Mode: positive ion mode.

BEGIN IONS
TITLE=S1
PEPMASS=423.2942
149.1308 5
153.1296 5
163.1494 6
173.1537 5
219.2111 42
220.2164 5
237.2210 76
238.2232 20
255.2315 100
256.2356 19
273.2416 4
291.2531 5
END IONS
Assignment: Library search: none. Ranked ion formulas (unconfirmed): C22H39N4O4+ (64% of fragment height). RT 6.7 min.

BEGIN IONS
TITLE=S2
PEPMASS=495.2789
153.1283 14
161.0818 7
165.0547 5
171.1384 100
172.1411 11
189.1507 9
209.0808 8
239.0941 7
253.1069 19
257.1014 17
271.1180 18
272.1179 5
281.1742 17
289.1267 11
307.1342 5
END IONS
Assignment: Tentative composition C23H43O11+. Class: Fatty Acyls. (p = 0.65). RT 7.5 min.
Peak formulas, by exact mass: m/z 289.1267 C13H21O7+ | m/z 271.1180 C13H19O6+ | m/z 257.1014 C12H17O6+ | m/z 253.1069 C13H17O5+ | m/z 209.0808 C11H13O4+ | m/z 171.1384 C10H19O2+ | m/z 165.0547 C9H9O3+ | m/z 161.0818 C7H13O4+ | m/z 153.1283 C10H17O+

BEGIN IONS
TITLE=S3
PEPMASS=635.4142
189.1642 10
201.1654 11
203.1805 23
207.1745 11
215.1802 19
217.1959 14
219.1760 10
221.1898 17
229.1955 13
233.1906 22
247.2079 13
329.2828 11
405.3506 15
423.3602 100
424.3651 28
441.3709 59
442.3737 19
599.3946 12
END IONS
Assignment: Ion C36H59O9+, likely [M+H]+ of C36H58O9; structure open. (p = 0.74). RT 10.4 min.
Structure candidates for C36H58O9 [M+H]+, most likely first: soyasapogenol B 3-O-beta-glucuronide, CC1(C)CC(O)C2(C)CCC3(C)C(=CCC4C5(C)CCC(OC6OC(C(=O)O)C(O)C(O)C6O)C(C)(CO)C5CCC43C)C2C1 0.23 | something else 0.77
Peak formulas, by exact mass: m/z 599.3946 C36H55O7+ (loss of 2 H2O) | m/z 441.3709 C30H49O2+ | m/z 423.3602 C30H47O+ | m/z 405.3506 C30H45+ | m/z 329.2828 C23H37O+ | m/z 233.1906 C16H25O+ | m/z 229.1955 C17H25+ | m/z 221.1898 C15H25O+ | m/z 217.1959 C16H25+ | m/z 215.1802 C16H23+ | m/z 207.1745 C14H23O+ | m/z 203.1805 C15H23+ | m/z 189.1642 C14H21+

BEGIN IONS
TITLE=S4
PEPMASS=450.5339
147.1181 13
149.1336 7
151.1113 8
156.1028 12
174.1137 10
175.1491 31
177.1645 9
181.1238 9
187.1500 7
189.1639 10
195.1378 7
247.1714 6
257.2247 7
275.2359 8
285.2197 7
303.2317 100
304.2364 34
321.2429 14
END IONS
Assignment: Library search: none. Formula: undetermined. Fragments with one fitting formula: 156.1028 C8H14NO2+, 149.1336 C11H17+. RT 11.3 min.

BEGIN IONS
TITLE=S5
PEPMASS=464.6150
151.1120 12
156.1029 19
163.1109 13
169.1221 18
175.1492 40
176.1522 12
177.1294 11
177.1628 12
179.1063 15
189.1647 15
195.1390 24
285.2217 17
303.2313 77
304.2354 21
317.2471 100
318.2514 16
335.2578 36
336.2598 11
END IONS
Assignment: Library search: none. Formula: undetermined. Fragments with one fitting formula: 156.1029 C8H14NO2+. RT 13.0 min.

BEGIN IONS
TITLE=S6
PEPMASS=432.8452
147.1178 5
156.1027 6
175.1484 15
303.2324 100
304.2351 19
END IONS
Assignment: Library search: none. Formula: undetermined. Fragments with one fitting formula: 156.1027 C8H14NO2+, 147.1178 C11H15+. RT 13.2 min.

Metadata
Sample origin: Sorangium cellulosum
Instrument: maXis 4G
Sample: method: auto-MS2; strain: So ce38; medium: A medium; extract: culture extract
Data set: Sorangium cellulosum So ce38 and So ceGT47, various media, auto-MS2 and SPL-MS2
